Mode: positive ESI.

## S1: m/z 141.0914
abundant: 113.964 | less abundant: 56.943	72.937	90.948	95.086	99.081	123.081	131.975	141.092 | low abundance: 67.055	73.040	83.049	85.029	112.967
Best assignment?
Likely formula C8H12O2 ([M+H]+, ion C8H13O2+). Much of the strong signal is not assigned to this ion. It comes off at 237 s.

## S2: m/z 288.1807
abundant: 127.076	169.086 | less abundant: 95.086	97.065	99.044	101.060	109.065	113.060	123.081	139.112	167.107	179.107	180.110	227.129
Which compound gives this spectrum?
Likely formula C14H22O5 ([M+NH4]+, ion C14H26NO5+). Estimated probability 0.76. It comes off at 240 s.
Peak assignments: 95.086: C7H11+; 97.065: C6H9O+; 99.044: C5H7O2+; 101.060: C5H9O2+; 109.065: C7H9O+; 113.060: C6H9O2+; 127.076: C7H11O2+; 139.112: C9H15O+; 167.107: C10H15O2+; 169.086: C9H13O3+; 179.107: C11H15O2+; 227.129: C12H19O4+ (C2H7NO lost)

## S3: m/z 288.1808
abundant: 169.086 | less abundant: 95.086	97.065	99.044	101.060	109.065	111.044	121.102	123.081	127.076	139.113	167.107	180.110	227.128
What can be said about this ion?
Likely formula C14H22O5 ([M+NH4]+, ion C14H26NO5+). Estimated probability 0.76. It comes off at 242 s.
Peak assignments: 95.086: C7H11+; 97.065: C6H9O+; 99.044: C5H7O2+; 101.060: C5H9O2+; 109.065: C7H9O+; 111.044: C6H7O2+; 121.102: C9H13+; 127.076: C7H11O2+; 139.113: C9H15O+; 167.107: C10H15O2+; 169.086: C9H13O3+; 227.128: C12H19O4+ (C2H7NO lost)

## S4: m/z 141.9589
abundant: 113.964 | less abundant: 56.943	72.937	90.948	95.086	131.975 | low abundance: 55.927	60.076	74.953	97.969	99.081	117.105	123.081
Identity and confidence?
Probably not a sample metabolite as such: iron adduct ion, FeC3H4NO2+. Estimated probability 0.97. It comes off at 243 s.

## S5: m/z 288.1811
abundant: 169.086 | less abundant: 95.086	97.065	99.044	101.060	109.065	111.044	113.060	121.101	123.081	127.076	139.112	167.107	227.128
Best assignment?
Likely formula C14H22O5 ([M+NH4]+, ion C14H26NO5+). Estimated probability 0.77. It comes off at 247 s.
Peak assignments: 95.086: C7H11+; 97.065: C6H9O+; 99.044: C5H7O2+; 101.060: C5H9O2+; 109.065: C7H9O+; 111.044: C6H7O2+; 113.060: C6H9O2+; 121.101: C9H13+; 127.076: C7H11O2+; 139.112: C9H15O+; 167.107: C10H15O2+; 169.086: C9H13O3+; 227.128: C12H19O4+ (C2H7NO lost)

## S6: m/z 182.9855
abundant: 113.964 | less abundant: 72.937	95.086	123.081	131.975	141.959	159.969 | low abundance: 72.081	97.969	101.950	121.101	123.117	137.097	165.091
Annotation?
Probably not a sample metabolite as such: iron adduct ion, FeC5H7N2O2+. Estimated probability 0.75. It comes off at 247 s.

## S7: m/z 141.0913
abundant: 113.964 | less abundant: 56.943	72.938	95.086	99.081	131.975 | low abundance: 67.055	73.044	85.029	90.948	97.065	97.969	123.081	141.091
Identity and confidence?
Likely formula C8H12O2 ([M+H]+, ion C8H13O2+). Much of the strong signal is not assigned to this ion. It comes off at 248 s.

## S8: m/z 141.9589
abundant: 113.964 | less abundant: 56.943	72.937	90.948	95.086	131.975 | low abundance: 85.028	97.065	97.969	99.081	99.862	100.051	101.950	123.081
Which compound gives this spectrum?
Probably not a sample metabolite as such: iron adduct ion, FeC3H4NO2+. Estimated probability 0.97. It comes off at 249 s.

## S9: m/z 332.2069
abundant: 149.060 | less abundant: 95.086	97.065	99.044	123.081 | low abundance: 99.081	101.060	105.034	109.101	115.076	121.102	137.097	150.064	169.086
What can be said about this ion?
Likely formula C16H26O6 ([M+NH4]+, ion C16H30NO6+). A better scan would help confirm this. Estimated probability 0.82. It comes off at 250 s.
Peak assignments: 95.086: C7H11+; 97.065: C6H9O+; 99.044: C5H7O2+; 101.060: C5H9O2+; 105.034: C7H5O+; 109.101: C8H13+; 149.060: C9H9O2+; 169.086: C9H13O3+

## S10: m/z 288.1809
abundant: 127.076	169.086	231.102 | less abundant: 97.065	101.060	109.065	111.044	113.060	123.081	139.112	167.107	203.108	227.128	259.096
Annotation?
Likely formula C14H22O5 ([M+NH4]+, ion C14H26NO5+). Estimated probability 0.75. It comes off at 253 s.
Peak assignments: 97.065: C6H9O+; 101.060: C5H9O2+; 109.065: C7H9O+; 111.044: C6H7O2+; 113.060: C6H9O2+; 127.076: C7H11O2+; 139.112: C9H15O+; 167.107: C10H15O2+; 169.086: C9H13O3+; 227.128: C12H19O4+ (C2H7NO lost)

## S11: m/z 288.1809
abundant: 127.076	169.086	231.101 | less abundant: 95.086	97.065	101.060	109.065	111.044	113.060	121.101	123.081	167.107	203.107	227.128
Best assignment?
Likely formula C14H22O5 ([M+NH4]+, ion C14H26NO5+). Estimated probability 0.75. It comes off at 253 s.
Peak assignments: 95.086: C7H11+; 97.065: C6H9O+; 101.060: C5H9O2+; 109.065: C7H9O+; 111.044: C6H7O2+; 113.060: C6H9O2+; 121.101: C9H13+; 127.076: C7H11O2+; 167.107: C10H15O2+; 169.086: C9H13O3+; 203.107: C13H15O2+ (CH11NO3 lost); 227.128: C12H19O4+ (C2H7NO lost)

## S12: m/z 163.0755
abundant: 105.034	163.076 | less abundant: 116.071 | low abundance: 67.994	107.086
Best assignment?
Likely formula C10H10O2 ([M+H]+, ion C10H11O2+). Estimated probability 0.88. It comes off at 254 s.
Candidates for C10H10O2 [M+H]+, with the chance of each: Allyl benzoate, C=CCOC(=O)c1ccccc1: 0.25; 1-hexa-1,3,5-triynoxybutan-2-ol, C#CC#CC#COCC(O)CC: 0.15; Benzoylacetone, CC(=O)CC(=O)c1ccccc1: 0.10; not listed: 0.50
Peak assignments: 105.034: C7H5O+ (C3H6O lost); 107.086: C8H11+ (C2O2 lost); 163.076: C10H11O2+ precursor

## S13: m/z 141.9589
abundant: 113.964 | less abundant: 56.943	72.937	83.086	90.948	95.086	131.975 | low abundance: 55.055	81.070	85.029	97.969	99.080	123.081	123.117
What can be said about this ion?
Probably not a sample metabolite as such: iron adduct ion, FeC3H4NO2+. Estimated probability 0.97. It comes off at 254 s.

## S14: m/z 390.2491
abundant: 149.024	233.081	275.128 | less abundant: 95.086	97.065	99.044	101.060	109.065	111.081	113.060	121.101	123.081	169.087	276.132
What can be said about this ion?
Likely formula C19H32O7 ([M+NH4]+, ion C19H36NO7+). A better scan would help confirm this. Estimated probability 0.89. It comes off at 255 s.
Peak assignments: 95.086: C7H11+; 97.065: C6H9O+; 99.044: C5H7O2+; 101.060: C5H9O2+; 109.065: C7H9O+; 111.081: C7H11O+; 113.060: C6H9O2+; 121.101: C9H13+; 149.024: C8H5O3+; 169.087: C9H13O3+

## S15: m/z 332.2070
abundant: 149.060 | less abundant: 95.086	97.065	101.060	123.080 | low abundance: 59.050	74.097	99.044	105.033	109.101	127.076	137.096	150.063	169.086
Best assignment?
Likely formula C16H26O6 ([M+NH4]+, ion C16H30NO6+). A better scan would help confirm this. Estimated probability 0.82. It comes off at 255 s.
Peak assignments: 59.050: C3H7O+; 95.086: C7H11+; 97.065: C6H9O+; 99.044: C5H7O2+; 101.060: C5H9O2+; 105.033: C7H5O+; 109.101: C8H13+; 137.096: C9H13O+; 149.060: C9H9O2+; 169.086: C9H13O3+

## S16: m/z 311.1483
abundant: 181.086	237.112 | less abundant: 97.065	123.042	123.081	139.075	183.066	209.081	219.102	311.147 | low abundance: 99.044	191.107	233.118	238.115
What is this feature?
Tentative composition C16H23O6+. This ion alone may not settle the call. Estimated probability 0.51. It comes off at 258 s.
Peak assignments: 97.065: C6H9O+; 99.044: C5H7O2+; 139.075: C8H11O2+; 181.086: C10H13O3+; 183.066: C9H11O4+; 191.107: C12H15O2+; 209.081: C11H13O4+; 219.102: C13H15O3+ (C3H8O3 lost); 233.118: C14H17O3+ (C2H6O3 lost); 237.112: C13H17O4+ (C3H6O2 lost); 311.147: C16H23O6+ precursor

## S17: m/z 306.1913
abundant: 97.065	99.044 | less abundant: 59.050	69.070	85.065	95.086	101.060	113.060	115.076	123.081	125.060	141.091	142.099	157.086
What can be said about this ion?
Likely formula C14H24O6 ([M+NH4]+, ion C14H28NO6+). Estimated probability 0.80. It comes off at 258 s.
Peak assignments: 59.050: C3H7O+; 69.070: C5H9+; 85.065: C5H9O+; 95.086: C7H11+; 97.065: C6H9O+; 99.044: C5H7O2+; 101.060: C5H9O2+; 113.060: C6H9O2+; 115.076: C6H11O2+; 125.060: C7H9O2+; 141.091: C8H13O2+; 157.086: C8H13O3+

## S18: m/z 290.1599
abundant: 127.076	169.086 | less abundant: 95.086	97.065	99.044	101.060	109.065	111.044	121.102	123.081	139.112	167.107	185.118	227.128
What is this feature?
Likely formula C13H20O6 ([M+NH4]+, ion C13H24NO6+). Estimated probability 0.89. It comes off at 258 s.
Candidates for C13H20O6 [M+NH4]+, with the chance of each: 6,8-dioxotridecanedioic acid, O=C(O)CCCCC(=O)CC(=O)CCCCC(=O)O: 0.05; CCC1CC(=O)OC(C)CC(=O)OC(C)CC(=O)O1: 0.03; CC(C)(CC(=O)CC(=O)CC(C)(C)C(=O)O)C(=O)O (in silico): 0.03; not listed: 0.89
Peak assignments: 95.086: C7H11+; 97.065: C6H9O+; 99.044: C5H7O2+; 101.060: C5H9O2+; 109.065: C7H9O+; 111.044: C6H7O2+; 121.102: C9H13+; 127.076: C7H11O2+; 139.112: C9H15O+; 167.107: C10H15O2+; 169.086: C9H13O3+; 185.118: C10H17O3+; 227.128: C12H19O4+ (CH5NO2 lost)

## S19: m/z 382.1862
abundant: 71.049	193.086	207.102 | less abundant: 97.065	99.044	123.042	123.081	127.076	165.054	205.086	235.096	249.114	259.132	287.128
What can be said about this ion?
Tentative composition C19H28NO7+. Estimated probability 0.68. It comes off at 259 s.
Peak assignments: 71.049: C4H7O+; 97.065: C6H9O+; 99.044: C5H7O2+; 127.076: C7H11O2+; 165.054: C9H9O3+; 193.086: C11H13O3+; 205.086: C12H13O3+; 207.102: C12H15O3+; 235.096: C13H15O4+; 287.128: C17H19O4+ (C2H9NO3 lost)

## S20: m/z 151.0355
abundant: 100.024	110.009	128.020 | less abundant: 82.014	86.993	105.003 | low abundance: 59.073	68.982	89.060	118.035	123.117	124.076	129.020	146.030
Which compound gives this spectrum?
Probably not a sample metabolite as such: magnesium adduct ion, MgC5H7N2O2+. Estimated probability 0.79. It comes off at 262 s.

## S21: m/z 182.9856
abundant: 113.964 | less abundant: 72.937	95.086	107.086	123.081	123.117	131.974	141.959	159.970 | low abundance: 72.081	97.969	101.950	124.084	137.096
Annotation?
Probably not a sample metabolite as such: iron adduct ion, FeC5H7N2O2+. Estimated probability 0.75. It comes off at 266 s.

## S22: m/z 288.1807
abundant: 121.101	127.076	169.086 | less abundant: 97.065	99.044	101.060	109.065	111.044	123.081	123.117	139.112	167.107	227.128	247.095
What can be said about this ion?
Likely formula C14H22O5 ([M+NH4]+, ion C14H26NO5+). Estimated probability 0.75. It comes off at 267 s.
Peak assignments: 97.065: C6H9O+; 99.044: C5H7O2+; 101.060: C5H9O2+; 109.065: C7H9O+; 111.044: C6H7O2+; 121.101: C9H13+; 123.117: C9H15+; 127.076: C7H11O2+; 139.112: C9H15O+; 167.107: C10H15O2+; 169.086: C9H13O3+; 227.128: C12H19O4+ (C2H7NO lost)

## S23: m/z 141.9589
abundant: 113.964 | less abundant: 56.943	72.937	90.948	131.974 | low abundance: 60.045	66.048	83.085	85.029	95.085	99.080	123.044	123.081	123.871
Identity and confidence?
Reads as inorganic or metal-containing ion. Estimated probability 0.80. It comes off at 272 s.

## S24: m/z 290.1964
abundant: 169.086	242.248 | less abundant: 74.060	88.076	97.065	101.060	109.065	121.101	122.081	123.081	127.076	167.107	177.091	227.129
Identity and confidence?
Tentative composition C14H28NO5+. Estimated probability 0.75. It comes off at 272 s.
Peak assignments: 97.065: C6H9O+; 101.060: C5H9O2+; 109.065: C7H9O+; 121.101: C9H13+; 127.076: C7H11O2+; 177.091: C11H13O2+; 227.129: C12H19O4+ (C2H9NO lost)

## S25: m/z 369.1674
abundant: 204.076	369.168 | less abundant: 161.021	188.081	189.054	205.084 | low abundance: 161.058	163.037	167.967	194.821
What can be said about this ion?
Likely formula C20H26O5 ([M+Na]+, ion C20H26NaO5+). Estimated probability 0.85. It comes off at 273 s.
Peak assignments: 161.021: C7H6NaO3+; 161.058: C8H10NaO2+; 163.037: C7H8NaO3+; 188.081: C10H13NaO2+•; 204.076: C10H13NaO3+•; 205.084: C10H14NaO3+; 369.168: C20H26NaO5+ precursor

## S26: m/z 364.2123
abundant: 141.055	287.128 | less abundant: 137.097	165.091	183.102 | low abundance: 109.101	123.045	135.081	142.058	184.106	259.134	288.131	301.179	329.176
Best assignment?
Likely formula C20H26O5 ([M+NH4]+, ion C20H30NO5+). Estimated probability 0.78. It comes off at 273 s.
Peak assignments: 109.101: C8H13+; 137.097: C9H13O+; 141.055: C7H9O3+; 165.091: C10H13O2+; 183.102: C10H15O3+; 259.134: C16H19O3+; 287.128: C17H19O4+ (C3H11NO lost)

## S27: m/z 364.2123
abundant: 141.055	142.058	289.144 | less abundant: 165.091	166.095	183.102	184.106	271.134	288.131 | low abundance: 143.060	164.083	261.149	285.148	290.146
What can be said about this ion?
Likely formula C20H26O5 ([M+NH4]+, ion C20H30NO5+). Estimated probability 0.71. It comes off at 273 s.
Peak assignments: 141.055: C7H9O3+; 165.091: C10H13O2+; 183.102: C10H15O3+; 261.149: C16H21O3+; 271.134: C17H19O3+ (C3H11NO2 lost); 289.144: C17H21O4+ (C3H9NO lost)

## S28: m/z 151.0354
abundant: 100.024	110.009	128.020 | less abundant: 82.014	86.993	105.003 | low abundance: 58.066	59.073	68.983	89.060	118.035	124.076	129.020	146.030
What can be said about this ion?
Probably not a sample metabolite as such: magnesium adduct ion, MgC5H7N2O2+. Estimated probability 0.79. It comes off at 280 s.

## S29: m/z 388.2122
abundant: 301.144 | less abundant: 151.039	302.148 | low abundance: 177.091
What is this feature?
Tentative composition C22H30NO5+. Estimated probability 0.80. It comes off at 283 s.
Peak assignments: 151.039: C8H7O3+; 177.091: C11H13O2+; 301.144: C18H21O4+ (C4H9NO lost)

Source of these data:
Source: Homo sapiens
Instrument: Q Exactive
Study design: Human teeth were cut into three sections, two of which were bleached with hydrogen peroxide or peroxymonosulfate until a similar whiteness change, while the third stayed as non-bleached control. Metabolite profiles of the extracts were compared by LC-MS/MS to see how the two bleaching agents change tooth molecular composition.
Material: tooth crown (enamel and dentin)
Treatment: peroxymonosulfate bleaching
Method: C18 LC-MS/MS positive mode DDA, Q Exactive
Title: phase 3 300 human teeth samples
Accession: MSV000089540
